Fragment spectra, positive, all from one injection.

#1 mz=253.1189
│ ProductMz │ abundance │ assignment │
│ 55.0548 │ 1324 │ C4H7+ │
│ 60.0449 │ 2856 │ C2H6NO+ │
│ 70.0654 │ 1615 │ C4H8N+ │
│ 72.0811 │ 1484 │ C4H10N+ │
│ 83.0494 │ 878 │ C5H7O+ │
│ 84.0810 │ 3194 │ C5H10N+ │
│ 86.0965 │ 987 │ C5H12N+ │
│ 87.0442 │ 833 │ C4H7O2+ │
│ 100.0757 │ 1238 │ C5H10NO+ │
│ 101.0598 │ 2713 │ C5H9O2+ │
│ 118.0863 │ 1065 │ C5H12NO2+ │
│ 120.0809 │ 4604 │ C8H10N+ │
│ 122.0965 │ 701 │ C8H12N+ │
│ 124.0761 │ 734 │ C7H10NO+ │
│ 136.0757 │ 1148 │ C8H10NO+ │
│ 137.0599 │ 1884 │ C8H9O2+ │
│ 140.0343 │ 3623 │ C6H6NO3+ │
│ 148.1121 │ 6341 │ C10H14N+ │
│ 152.0707 │ 1921 │ C8H10NO2+ │
│ 152.1069 │ 770 │ C9H14NO+ │
│ 153.0656 │ 1984 │ C7H9N2O2+ │
│ 153.1019 │ 926 │ C8H13N2O+ │
│ 154.0862 │ 619 │ C8H12NO2+ (loss of C4H5NO2) │
│ 162.0911 │ 821 │ C10H12NO+ (loss of C2H5NO3) │
│ 166.0864 │ 5473 │ C9H12NO2+ (loss of C3H5NO2) │
│ 192.1011 │ 1011 │ C11H14NO2+ (loss of CH3NO2) │
│ 207.1129 │ 3008 │ C11H15N2O2+ (loss of CH2O2) │
│ 208.0962 │ 1422 │ C11H14NO3+ (loss of CH3NO) │
│ 217.0988 │ 660 │ C12H13N2O2+ (loss of 2 H2O) │
│ 234.1119 │ 622 │  │
│ 235.1086 │ 1262 │ C12H15N2O3+ (loss of H2O) │
│ 235.1445 │ 2156 │  │
│ 236.0896 │ 1030 │  │
│ 236.1254 │ 677 │  │
│ 237.1596 │ 769 │  │
│ 253.1183 │ 9999 │ C12H17N2O4+ precursor │
Which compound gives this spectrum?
Tentatively Ser-phe, NC(CO)C(=O)NC(Cc1ccccc1)C(=O)O or a related isomer (C12H16N2O4, [M+H]+). Likely class: Carboxylic acids and derivatives. (p = 0.56). Observed at 0.7 min.
Chance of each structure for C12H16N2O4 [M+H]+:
  0.56 Ser-phe, NC(CO)C(=O)NC(Cc1ccccc1)C(=O)O
  0.44 something else

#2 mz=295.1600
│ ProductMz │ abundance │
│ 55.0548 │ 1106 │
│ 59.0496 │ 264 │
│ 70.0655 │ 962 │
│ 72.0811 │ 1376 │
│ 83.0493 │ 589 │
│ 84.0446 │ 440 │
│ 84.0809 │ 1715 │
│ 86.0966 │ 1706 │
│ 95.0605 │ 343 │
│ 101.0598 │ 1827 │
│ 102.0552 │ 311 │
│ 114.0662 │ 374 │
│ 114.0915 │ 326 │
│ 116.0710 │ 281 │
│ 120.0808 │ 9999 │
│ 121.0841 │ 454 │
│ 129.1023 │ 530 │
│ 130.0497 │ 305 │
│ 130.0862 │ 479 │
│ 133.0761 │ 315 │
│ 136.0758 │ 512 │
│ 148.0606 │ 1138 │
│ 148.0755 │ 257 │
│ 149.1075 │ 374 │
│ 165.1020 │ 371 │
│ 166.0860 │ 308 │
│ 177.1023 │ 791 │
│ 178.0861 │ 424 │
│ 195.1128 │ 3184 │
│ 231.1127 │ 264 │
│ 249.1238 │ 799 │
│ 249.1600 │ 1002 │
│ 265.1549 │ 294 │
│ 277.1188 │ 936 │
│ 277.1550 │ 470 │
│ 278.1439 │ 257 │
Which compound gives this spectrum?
Fragments with one fitting formula: 120.0808 C8H10N+, 86.0966 C5H12N+, 84.0809 C5H10N+, 72.0811 C4H10N+, 70.0655 C4H8N+, 55.0548 C4H7+. Often a marker: 120.0808 (phenylalanine immonium), 86.0966 (leucine or isoleucine immonium), 84.0809 (lysine or pipecolate immonium); isomers are possible. Formula: undetermined. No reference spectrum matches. Observed at 0.6 min.

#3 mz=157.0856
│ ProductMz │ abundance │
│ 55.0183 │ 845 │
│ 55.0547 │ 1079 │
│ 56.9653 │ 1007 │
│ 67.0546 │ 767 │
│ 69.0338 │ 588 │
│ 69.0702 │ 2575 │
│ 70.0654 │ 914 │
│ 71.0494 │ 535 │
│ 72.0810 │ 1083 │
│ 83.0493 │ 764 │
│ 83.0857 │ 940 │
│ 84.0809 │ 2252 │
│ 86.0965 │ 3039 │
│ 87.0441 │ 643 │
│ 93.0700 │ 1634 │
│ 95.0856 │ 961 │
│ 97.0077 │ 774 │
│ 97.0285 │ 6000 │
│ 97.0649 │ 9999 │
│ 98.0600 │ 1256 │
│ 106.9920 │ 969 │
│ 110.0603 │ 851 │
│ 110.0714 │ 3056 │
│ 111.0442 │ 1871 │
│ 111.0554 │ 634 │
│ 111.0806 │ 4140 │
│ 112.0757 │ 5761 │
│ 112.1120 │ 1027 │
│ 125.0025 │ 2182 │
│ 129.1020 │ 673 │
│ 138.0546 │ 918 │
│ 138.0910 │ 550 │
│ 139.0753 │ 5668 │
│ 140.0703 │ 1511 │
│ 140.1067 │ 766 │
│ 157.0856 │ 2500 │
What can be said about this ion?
Neutral losses: H2O to 139.0753, CH2O2 to 111.0806, C2H6O to 111.0442, C2H4O2 to 97.0649. Fragments with one fitting formula: 111.0554 C5H7N2O+, 95.0856 C7H11+, 93.0700 C7H9+, 87.0441 C4H7O2+, 84.0809 C5H10N+, 83.0857 C6H11+, 69.0702 C5H9+, 67.0546 C5H7+, 55.0547 C4H7+, 55.0183 C3H3O+. Often a marker: 84.0809 (lysine or pipecolate immonium); isomers are possible. Formula: undetermined. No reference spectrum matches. Observed at 0.7 min.

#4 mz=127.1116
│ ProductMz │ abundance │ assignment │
│ 55.0184 │ 688 │ C3H3O+ (loss of C5H12) │
│ 55.0548 │ 648 │ C4H7+ (loss of C4H8O) │
│ 56.9653 │ 1016 │  │
│ 57.0340 │ 962 │ C3H5O+ (loss of C5H10) │
│ 67.0546 │ 876 │ C5H7+ (loss of C3H8O) │
│ 69.0702 │ 767 │ C5H9+ (loss of C3H6O) │
│ 71.0495 │ 4953 │ C4H7O+ (loss of C4H8) │
│ 79.0181 │ 711 │  │
│ 79.0544 │ 2209 │ C6H7+ (loss of C2H8O) │
│ 81.0337 │ 1368 │  │
│ 81.0701 │ 9999 │ C6H9+ (loss of C2H6O) │
│ 82.0653 │ 1063 │  │
│ 82.0731 │ 401 │  │
│ 83.0493 │ 897 │ C5H7O+ (loss of C3H8) │
│ 84.9598 │ 1393 │  │
│ 85.0285 │ 6562 │  │
│ 85.0649 │ 2632 │ C5H9O+ (loss of C3H6) │
│ 88.0233 │ 495 │  │
│ 96.0444 │ 854 │  │
│ 97.9914 │ 204 │  │
│ 99.0440 │ 225 │  │
│ 99.0804 │ 3835 │ C6H11O+ (loss of C2H4) │
│ 102.9703 │ 273 │  │
│ 109.0284 │ 892 │  │
│ 109.0648 │ 3164 │  │
│ 109.1011 │ 384 │  │
│ 111.0440 │ 1086 │  │
│ 127.1117 │ 2976 │ C8H15O+ precursor │
Which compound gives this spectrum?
Likely formula C8H14O ([M+H]+, ion C8H15O+). (p = 0.86). Observed at 0.7 min.
Chance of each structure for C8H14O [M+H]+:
  0.13 Oct-1-en-3-one, C=CC(=O)CCCCC
  0.05 3-ethenylhex-1-en-3-ol, C=CC(O)(C=C)CCC
  0.04 octa-1,5-dien-4-ol, C=CCC(O)C=CCC
  0.04 4-methylhepta-1,6-dien-4-ol, C=CCC(C)(O)CC=C
  0.74 something else

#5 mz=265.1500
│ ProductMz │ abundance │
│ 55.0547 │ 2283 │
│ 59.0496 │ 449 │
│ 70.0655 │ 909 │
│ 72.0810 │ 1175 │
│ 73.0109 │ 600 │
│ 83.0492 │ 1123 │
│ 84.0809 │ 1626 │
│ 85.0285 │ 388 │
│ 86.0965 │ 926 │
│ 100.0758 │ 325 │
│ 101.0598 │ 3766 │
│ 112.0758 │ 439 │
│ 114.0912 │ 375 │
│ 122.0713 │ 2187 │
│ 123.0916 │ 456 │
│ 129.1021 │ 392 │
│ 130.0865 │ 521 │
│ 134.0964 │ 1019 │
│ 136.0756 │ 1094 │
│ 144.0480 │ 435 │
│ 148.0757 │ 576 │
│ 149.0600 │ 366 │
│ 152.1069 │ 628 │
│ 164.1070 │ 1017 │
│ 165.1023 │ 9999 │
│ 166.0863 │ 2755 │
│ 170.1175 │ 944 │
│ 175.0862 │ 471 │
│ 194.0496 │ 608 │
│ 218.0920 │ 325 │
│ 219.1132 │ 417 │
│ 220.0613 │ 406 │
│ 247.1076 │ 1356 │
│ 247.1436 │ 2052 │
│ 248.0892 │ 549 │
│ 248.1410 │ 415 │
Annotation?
Fragments with one fitting formula: 134.0964 C9H12N+, 86.0965 C5H12N+, 84.0809 C5H10N+, 72.0810 C4H10N+, 70.0655 C4H8N+, 55.0547 C4H7+. Often a marker: 84.0809 (lysine or pipecolate immonium); isomers are possible. Formula: undetermined. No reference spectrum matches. Observed at 0.6 min.

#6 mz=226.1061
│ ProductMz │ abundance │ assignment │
│ 55.0547 │ 1431 │ C4H7+ │
│ 59.0496 │ 247 │ C3H7O+ │
│ 70.0654 │ 570 │ C4H8N+ │
│ 72.0810 │ 348 │ C4H10N+ │
│ 82.0653 │ 418 │ C5H8N+ │
│ 83.0493 │ 680 │ C5H7O+ │
│ 84.0809 │ 555 │ C5H10N+ │
│ 87.0441 │ 205 │  │
│ 101.0597 │ 2409 │ C5H9O2+ │
│ 108.0444 │ 260 │ C6H6NO+ │
│ 125.0709 │ 259 │  │
│ 126.0550 │ 5175 │ C6H8NO2+ │
│ 127.0501 │ 194 │  │
│ 136.0758 │ 204 │  │
│ 140.0342 │ 177 │  │
│ 154.0497 │ 179 │  │
│ 162.0550 │ 181 │  │
│ 162.0912 │ 265 │ C10H12NO+ (loss of CH2O2 + H2O) │
│ 163.0859 │ 198 │  │
│ 165.1020 │ 265 │  │
│ 166.0498 │ 265 │ C8H8NO3+ (loss of C3H8O) │
│ 166.0859 │ 302 │ C9H12NO2+ (loss of C2H4O2) │
│ 166.0976 │ 175 │  │
│ 179.1179 │ 345 │  │
│ 180.0656 │ 609 │ C9H10NO3+ (loss of C2H6O) │
│ 180.1001 │ 361 │  │
│ 181.0966 │ 227 │  │
│ 191.0821 │ 201 │  │
│ 207.1131 │ 731 │  │
│ 208.0611 │ 314 │  │
│ 208.0940 │ 337 │  │
│ 208.1084 │ 710 │  │
│ 208.1332 │ 278 │  │
│ 209.0927 │ 467 │  │
│ 209.1296 │ 229 │  │
│ 226.1068 │ 9999 │ C11H16NO4+ precursor │
What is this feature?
Likely formula C11H15NO4 ([M+H]+, ion C11H16NO4+). A better scan would help confirm this. (p = 0.74). Observed at 0.6 min.

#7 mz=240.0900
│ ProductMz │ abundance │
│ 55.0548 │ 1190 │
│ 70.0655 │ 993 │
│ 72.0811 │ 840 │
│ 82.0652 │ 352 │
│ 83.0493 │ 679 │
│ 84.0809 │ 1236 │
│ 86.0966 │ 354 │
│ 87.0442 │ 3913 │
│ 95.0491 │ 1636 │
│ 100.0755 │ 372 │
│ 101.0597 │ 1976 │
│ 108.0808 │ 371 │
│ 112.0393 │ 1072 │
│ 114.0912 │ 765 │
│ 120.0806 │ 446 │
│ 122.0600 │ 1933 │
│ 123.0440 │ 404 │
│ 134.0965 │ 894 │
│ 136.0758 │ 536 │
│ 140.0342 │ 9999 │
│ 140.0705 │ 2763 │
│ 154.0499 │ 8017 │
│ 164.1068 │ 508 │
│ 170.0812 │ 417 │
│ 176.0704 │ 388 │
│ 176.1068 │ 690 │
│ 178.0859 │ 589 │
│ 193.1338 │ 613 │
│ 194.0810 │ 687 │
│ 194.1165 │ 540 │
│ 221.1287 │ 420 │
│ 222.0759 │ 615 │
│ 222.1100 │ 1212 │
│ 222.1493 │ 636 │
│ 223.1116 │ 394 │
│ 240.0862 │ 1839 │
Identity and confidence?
Fragments with one fitting formula: 134.0965 C9H12N+, 87.0442 C4H7O2+, 84.0809 C5H10N+, 72.0811 C4H10N+, 70.0655 C4H8N+, 55.0548 C4H7+. Formula: undetermined. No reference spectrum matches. Observed at 0.7 min.

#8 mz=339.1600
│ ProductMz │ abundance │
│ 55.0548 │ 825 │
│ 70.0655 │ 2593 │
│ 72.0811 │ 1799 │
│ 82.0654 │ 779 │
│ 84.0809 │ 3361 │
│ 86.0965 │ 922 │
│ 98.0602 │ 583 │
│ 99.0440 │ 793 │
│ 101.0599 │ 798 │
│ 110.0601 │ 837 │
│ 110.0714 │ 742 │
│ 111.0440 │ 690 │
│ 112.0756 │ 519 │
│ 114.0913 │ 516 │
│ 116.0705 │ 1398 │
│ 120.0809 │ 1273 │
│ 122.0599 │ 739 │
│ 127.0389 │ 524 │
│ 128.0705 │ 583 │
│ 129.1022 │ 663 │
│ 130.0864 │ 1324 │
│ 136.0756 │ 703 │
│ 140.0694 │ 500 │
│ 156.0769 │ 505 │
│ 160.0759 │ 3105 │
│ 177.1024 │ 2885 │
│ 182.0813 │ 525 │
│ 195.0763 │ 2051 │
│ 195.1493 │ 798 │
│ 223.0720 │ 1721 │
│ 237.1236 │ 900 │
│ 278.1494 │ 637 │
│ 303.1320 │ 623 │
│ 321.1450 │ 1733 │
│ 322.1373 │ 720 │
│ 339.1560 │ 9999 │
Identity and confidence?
Fragments with one fitting formula: 120.0809 C8H10N+, 116.0705 C5H10NO2+, 86.0965 C5H12N+, 84.0809 C5H10N+, 82.0654 C5H8N+, 72.0811 C4H10N+, 70.0655 C4H8N+, 55.0548 C4H7+. Often a marker: 120.0809 (phenylalanine immonium), 86.0965 (leucine or isoleucine immonium), 84.0809 (lysine or pipecolate immonium); isomers are possible. Formula: undetermined. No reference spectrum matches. Observed at 0.7 min.

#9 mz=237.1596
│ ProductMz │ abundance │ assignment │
│ 55.0548 │ 1476 │ C4H7+ │
│ 70.0655 │ 459 │ C4H8N+ │
│ 72.0811 │ 1603 │ C4H10N+ │
│ 83.0493 │ 737 │ C5H7O+ │
│ 84.0810 │ 861 │ C5H10N+ │
│ 86.0966 │ 889 │ C5H12N+ │
│ 87.0443 │ 464 │ C4H7O2+ │
│ 100.0757 │ 383 │  │
│ 101.0598 │ 2448 │ C5H9O2+ │
│ 114.0915 │ 961 │ C6H12NO+ │
│ 120.0809 │ 9999 │ C8H10N+ │
│ 121.0840 │ 421 │  │
│ 122.0964 │ 404 │ C8H12N+ │
│ 123.0439 │ 316 │  │
│ 137.1074 │ 3115 │ C8H13N2+ │
│ 138.0550 │ 883 │ C7H8NO2+ (loss of C6H13N) │
│ 139.1232 │ 317 │  │
│ 142.0501 │ 324 │  │
│ 142.1228 │ 2719 │ C8H16NO+ (loss of C5H5NO) │
│ 146.0964 │ 349 │  │
│ 148.1119 │ 859 │ C10H14N+ (loss of C3H7NO2) │
│ 149.1071 │ 417 │ C9H13N2+ (loss of C4H8O2) │
│ 162.0549 │ 422 │  │
│ 164.1070 │ 500 │ C10H14NO+ (loss of C3H7NO) │
│ 166.0862 │ 853 │ C9H12NO2+ (loss of C4H9N) │
│ 174.1026 │ 354 │  │
│ 175.1230 │ 1055 │ C11H15N2+ (loss of C2H6O2) │
│ 192.0654 │ 1044 │  │
│ 192.1018 │ 2033 │ C11H14NO2+ (loss of C2H7N) │
│ 218.0941 │ 1307 │  │
│ 219.0967 │ 326 │  │
│ 219.1149 │ 459 │  │
│ 220.0942 │ 285 │  │
│ 220.1446 │ 403 │  │
│ 221.1283 │ 714 │ C12H17N2O2+ (loss of CH4) │
│ 237.1593 │ 9516 │ C13H21N2O2+ precursor │
What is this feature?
Likely formula C13H20N2O2 ([M+H]+, ion C13H21N2O2+). (p = 0.80). Observed at 0.7 min.

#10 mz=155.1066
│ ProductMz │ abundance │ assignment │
│ 55.0548 │ 1940 │ C4H7+ │
│ 56.9653 │ 1496 │  │
│ 67.0546 │ 6176 │ C5H7+ (loss of C4H8O2) │
│ 69.0702 │ 2113 │ C5H9+ (loss of C4H6O2) │
│ 71.0494 │ 2261 │ C4H7O+ (loss of C5H8O) │
│ 72.9374 │ 5400 │  │
│ 81.0700 │ 6269 │ C6H9+ (loss of C3H6O2) │
│ 83.0493 │ 1202 │ C5H7O+ (loss of C4H8O) │
│ 85.0285 │ 1582 │ C4H5O2+ (loss of C5H10) │
│ 85.0649 │ 2012 │ C5H9O+ (loss of C4H6O) │
│ 90.9477 │ 1922 │  │
│ 91.0544 │ 1258 │ C7H7+ (loss of C2H8O2) │
│ 93.0699 │ 2296 │ C7H9+ (loss of C2H6O2) │
│ 95.0492 │ 5029 │ C6H7O+ (loss of C3H8O) │
│ 95.0855 │ 6635 │ C7H11+ (loss of C2H4O2) │
│ 97.0648 │ 5937 │ C6H9O+ (loss of C3H6O) │
│ 98.0602 │ 1669 │  │
│ 99.0441 │ 2707 │ C5H7O2+ (loss of C4H8) │
│ 109.0648 │ 6161 │ C7H9O+ (loss of C2H6O) │
│ 109.1012 │ 4338 │ C8H13+ (loss of CH2O2) │
│ 110.0603 │ 1647 │  │
│ 110.0714 │ 4443 │  │
│ 111.0441 │ 4287 │ C6H7O2+ (loss of C3H8) │
│ 111.0806 │ 1161 │ C7H11O+ (loss of C2H4O) │
│ 112.0758 │ 2023 │  │
│ 113.0960 │ 1373 │ C7H13O+ (loss of C2H2O) │
│ 113.9637 │ 9999 │  │
│ 126.0913 │ 1878 │  │
│ 127.0756 │ 1307 │ C7H11O2+ (loss of C2H4) │
│ 131.9742 │ 4919 │  │
│ 137.0597 │ 2522 │  │
│ 137.0708 │ 1638 │  │
│ 137.0961 │ 1731 │ C9H13O+ (loss of H2O) │
│ 138.0547 │ 2355 │  │
│ 138.0914 │ 1283 │  │
│ 155.1065 │ 4687 │ C9H15O2+ precursor │
Annotation?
Ion formula C9H15O2+; adduct and structure open. (p = 1.00). Observed at 0.8 min.
Chance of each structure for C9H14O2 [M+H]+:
  0.07 5-pentyl-3H-furan-2-one, CCCCCC1=CCC(=O)O1
  0.04 8-methyl-1,6-dioxaspiro[4.5]dec-7-ene, CC1=COC2(CCCO2)CC1
  0.89 something else

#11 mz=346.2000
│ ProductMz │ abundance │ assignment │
│ 55.0547 │ 565 │ C4H7+ │
│ 70.0655 │ 1042 │ C4H8N+ │
│ 72.0811 │ 6313 │ C4H10N+ │
│ 82.0653 │ 325 │  │
│ 83.0493 │ 317 │  │
│ 84.0809 │ 1727 │ C5H10N+ │
│ 86.0965 │ 9999 │ C5H12N+ │
│ 100.0757 │ 691 │ C5H10NO+ │
│ 101.0597 │ 928 │ C5H9O2+ │
│ 102.0914 │ 387 │  │
│ 110.0713 │ 1082 │ C5H8N3+ │
│ 112.0756 │ 424 │ C6H10NO+ │
│ 116.0706 │ 827 │ C5H10NO2+ │
│ 118.0863 │ 1144 │ C5H12NO2+ │
│ 128.0705 │ 1161 │ C6H10NO2+ │
│ 129.1021 │ 403 │ C6H13N2O+ │
│ 130.0862 │ 856 │ C6H12NO2+ │
│ 132.1020 │ 368 │  │
│ 144.1017 │ 364 │  │
│ 146.0922 │ 375 │  │
│ 156.0768 │ 2251 │ C6H10N3O2+ │
│ 183.1125 │ 634 │ C9H15N2O2+ │
│ 185.1649 │ 7548 │ C10H21N2O+ │
│ 186.0927 │ 414 │ C12H12NO+ │
│ 186.1102 │ 346 │  │
│ 186.1685 │ 403 │  │
│ 200.1274 │ 418 │ C10H18NO3+ │
│ 200.1405 │ 460 │  │
│ 202.1069 │ 411 │ C9H16NO4+ │
│ 213.1598 │ 2690 │ C11H21N2O2+ │
│ 233.1136 │ 390 │  │
│ 234.1241 │ 759 │ C12H16N3O2+ │
│ 246.1124 │ 657 │ C14H16NO3+ │
│ 247.1293 │ 576 │ C10H19N2O5+ (loss of C5H9NO) │
│ 285.1359 │ 1230 │  │
│ 328.1368 │ 589 │  │
What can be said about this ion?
Tentatively Leu-Val-Asp, CC(C)CC(N)C(=O)NC(C(=O)NC(CC(=O)O)C(=O)O)C(C)C or a related isomer (C15H27N3O6, [M+H]+). Likely class: Polypeptides. (p = 0.50). Observed at 0.6 min.

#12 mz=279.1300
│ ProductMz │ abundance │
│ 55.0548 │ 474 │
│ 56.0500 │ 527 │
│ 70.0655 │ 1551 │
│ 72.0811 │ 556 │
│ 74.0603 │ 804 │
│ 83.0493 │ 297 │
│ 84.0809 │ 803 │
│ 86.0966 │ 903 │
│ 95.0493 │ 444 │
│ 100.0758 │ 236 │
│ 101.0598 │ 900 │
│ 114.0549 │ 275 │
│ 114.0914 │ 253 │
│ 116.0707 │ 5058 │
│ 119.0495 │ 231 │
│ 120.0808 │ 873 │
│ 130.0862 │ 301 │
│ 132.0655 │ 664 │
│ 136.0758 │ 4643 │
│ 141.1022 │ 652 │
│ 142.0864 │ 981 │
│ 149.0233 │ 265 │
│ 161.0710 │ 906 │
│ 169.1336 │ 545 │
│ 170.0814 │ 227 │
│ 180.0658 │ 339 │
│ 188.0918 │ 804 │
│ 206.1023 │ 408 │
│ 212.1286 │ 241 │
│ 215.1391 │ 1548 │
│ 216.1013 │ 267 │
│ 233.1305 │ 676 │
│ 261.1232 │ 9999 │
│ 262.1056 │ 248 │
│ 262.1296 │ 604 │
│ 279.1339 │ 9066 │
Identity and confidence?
Fragments with one fitting formula: 132.0655 C5H10NO3+, 120.0808 C8H10N+, 116.0707 C5H10NO2+, 86.0966 C5H12N+, 84.0809 C5H10N+, 74.0603 C3H8NO+, 72.0811 C4H10N+, 70.0655 C4H8N+, 56.0500 C3H6N+. Often a marker: 70.0655 (proline immonium); isomers are possible. Formula: undetermined. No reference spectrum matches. Observed at 0.7 min.

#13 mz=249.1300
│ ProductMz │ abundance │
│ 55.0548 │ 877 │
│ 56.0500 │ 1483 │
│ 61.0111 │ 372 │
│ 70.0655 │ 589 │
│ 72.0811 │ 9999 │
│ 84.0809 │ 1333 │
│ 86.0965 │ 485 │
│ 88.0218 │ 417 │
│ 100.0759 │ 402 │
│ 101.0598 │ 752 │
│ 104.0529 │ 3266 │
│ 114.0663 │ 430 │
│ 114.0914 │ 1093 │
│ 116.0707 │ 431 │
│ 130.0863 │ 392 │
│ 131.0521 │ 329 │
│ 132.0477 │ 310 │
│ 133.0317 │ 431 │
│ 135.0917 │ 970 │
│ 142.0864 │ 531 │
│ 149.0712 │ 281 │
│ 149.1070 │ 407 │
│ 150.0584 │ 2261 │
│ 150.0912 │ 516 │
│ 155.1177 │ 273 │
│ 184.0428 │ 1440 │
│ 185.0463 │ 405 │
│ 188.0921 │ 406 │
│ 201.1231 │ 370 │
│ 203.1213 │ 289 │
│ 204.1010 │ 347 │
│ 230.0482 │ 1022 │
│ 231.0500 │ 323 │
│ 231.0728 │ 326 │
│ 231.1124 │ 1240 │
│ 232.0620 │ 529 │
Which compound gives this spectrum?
Fragments with one fitting formula: 55.0548 C4H7+. Formula: undetermined. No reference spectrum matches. Observed at 0.6 min.

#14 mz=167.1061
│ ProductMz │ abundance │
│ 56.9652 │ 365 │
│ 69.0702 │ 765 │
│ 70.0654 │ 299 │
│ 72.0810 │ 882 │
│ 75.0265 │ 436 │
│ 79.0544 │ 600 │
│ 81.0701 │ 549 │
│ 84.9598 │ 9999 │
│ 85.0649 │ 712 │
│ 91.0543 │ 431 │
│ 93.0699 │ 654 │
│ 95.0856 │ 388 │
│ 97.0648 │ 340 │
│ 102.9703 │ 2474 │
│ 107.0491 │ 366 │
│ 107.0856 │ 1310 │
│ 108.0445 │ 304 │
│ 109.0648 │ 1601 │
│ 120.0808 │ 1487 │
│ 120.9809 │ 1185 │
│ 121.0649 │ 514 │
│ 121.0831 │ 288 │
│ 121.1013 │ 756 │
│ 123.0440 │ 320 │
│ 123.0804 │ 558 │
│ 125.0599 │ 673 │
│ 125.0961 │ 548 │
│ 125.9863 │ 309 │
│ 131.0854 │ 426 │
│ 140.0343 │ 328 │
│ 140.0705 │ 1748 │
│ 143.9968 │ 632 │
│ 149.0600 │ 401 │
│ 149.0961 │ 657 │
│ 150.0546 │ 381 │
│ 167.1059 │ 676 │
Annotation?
Neutral losses: C2H4O2 to 107.0856. Fragments with one fitting formula: 120.0808 C8H10N+, 107.0856 C8H11+, 93.0699 C7H9+, 81.0701 C6H9+, 79.0544 C6H7+, 72.0810 C4H10N+, 69.0702 C5H9+. Formula: undetermined. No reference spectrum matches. Observed at 0.7 min.

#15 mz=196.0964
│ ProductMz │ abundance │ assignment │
│ 55.0547 │ 538 │ C4H7+ │
│ 70.0655 │ 1208 │ C4H8N+ │
│ 72.0811 │ 1479 │ C4H10N+ │
│ 84.0808 │ 442 │ C5H10N+ │
│ 93.0699 │ 466 │ C7H9+ │
│ 95.0604 │ 514 │  │
│ 96.0445 │ 737 │ C5H6NO+ │
│ 101.0598 │ 696 │ C5H9O2+ (loss of C5H5NO) │
│ 109.0648 │ 360 │ C7H9O+ (loss of C3H5NO2) │
│ 111.0440 │ 319 │ C6H7O2+ (loss of C4H7NO) │
│ 122.0965 │ 471 │ C8H12N+ (loss of C2H2O3) │
│ 125.0596 │ 315 │ C7H9O2+ (loss of C3H5NO) │
│ 133.0760 │ 430 │  │
│ 134.0964 │ 4533 │ C9H12N+ (loss of CH2O3) │
│ 135.0914 │ 349 │  │
│ 135.1004 │ 543 │  │
│ 136.0757 │ 1705 │ C8H10NO+ (loss of C2H4O2) │
│ 137.0595 │ 508 │ C8H9O2+ (loss of C2H5NO) │
│ 137.0708 │ 378 │  │
│ 140.0454 │ 495 │  │
│ 150.0550 │ 1022 │ C8H8NO2+ (loss of C2H6O) │
│ 150.0916 │ 1232 │ C9H12NO+ (loss of CH2O2) │
│ 151.0400 │ 464 │ C8H7O3+ (loss of C2H7N) │
│ 151.0865 │ 873 │  │
│ 153.1023 │ 440 │  │
│ 161.0711 │ 489 │  │
│ 162.0551 │ 344 │ C9H8NO2+ (loss of CH6O) │
│ 164.0706 │ 434 │ C9H10NO2+ (loss of CH4O) │
│ 168.1021 │ 1645 │ C9H14NO2+ (loss of CO) │
│ 172.9526 │ 452 │  │
│ 178.0858 │ 1273 │ C10H12NO2+ (loss of H2O) │
│ 178.1218 │ 642 │  │
│ 179.0820 │ 1769 │  │
│ 179.1174 │ 384 │  │
│ 180.1017 │ 366 │  │
│ 196.0967 │ 9999 │ C10H14NO3+ precursor │
Best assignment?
Likely formula C10H13NO3 ([M+H]+, ion C10H14NO3+). (p = 0.70). Observed at 0.7 min.

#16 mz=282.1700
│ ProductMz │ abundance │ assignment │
│ 55.0548 │ 941 │ C4H7+ │
│ 59.0496 │ 162 │ C3H7O+ │
│ 70.0655 │ 254 │ C4H8N+ │
│ 72.0811 │ 736 │ C4H10N+ │
│ 82.0653 │ 109 │  │
│ 83.0492 │ 435 │ C5H7O+ │
│ 84.0809 │ 415 │ C5H10N+ │
│ 86.0964 │ 153 │ C5H12N+ │
│ 87.0441 │ 183 │ C4H7O2+ │
│ 100.0756 │ 111 │  │
│ 101.0597 │ 1564 │ C5H9O2+ │
│ 116.0706 │ 109 │  │
│ 118.0861 │ 151 │ C5H12NO2+ │
│ 120.0808 │ 207 │ C8H10N+ │
│ 123.0792 │ 253 │ C8H11O+ │
│ 134.0963 │ 120 │  │
│ 136.0757 │ 955 │ C8H10NO+ │
│ 137.0796 │ 149 │  │
│ 163.0867 │ 167 │  │
│ 164.0707 │ 195 │ C9H10NO2+ │
│ 165.0544 │ 115 │  │
│ 166.0496 │ 160 │ C8H8NO3+ │
│ 181.0969 │ 193 │  │
│ 182.0826 │ 259 │ C9H12NO3+ │
│ 182.1176 │ 3298 │ C10H16NO2+ │
│ 196.1331 │ 191 │ C11H18NO2+ (loss of C4H6O2) │
│ 206.1182 │ 136 │ C12H16NO2+ (loss of C3H8O2) │
│ 222.1117 │ 116 │  │
│ 236.1257 │ 111 │  │
│ 237.1237 │ 126 │  │
│ 263.1382 │ 155 │  │
│ 264.1225 │ 161 │  │
│ 264.1686 │ 172 │  │
│ 265.1175 │ 237 │  │
│ 265.1530 │ 120 │  │
│ 282.1695 │ 9999 │ C15H24NO4+ precursor │
What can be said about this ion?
Ion formula probably C15H24NO4+. (p = 0.81). Observed at 0.6 min.

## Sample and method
Sample origin: Homo sapiens
Mass spectrometer: Q Exactive
Study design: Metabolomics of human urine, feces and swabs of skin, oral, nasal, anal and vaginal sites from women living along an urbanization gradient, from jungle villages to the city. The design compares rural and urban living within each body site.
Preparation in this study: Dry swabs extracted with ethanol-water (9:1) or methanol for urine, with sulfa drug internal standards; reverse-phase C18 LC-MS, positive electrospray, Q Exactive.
Material: feces
Extract: ethanol-water (9:1)
Clinical group: healthy
Method: C18 positive ESI, Q Exactive
Dataset: Amerindians UrbanizationGradient
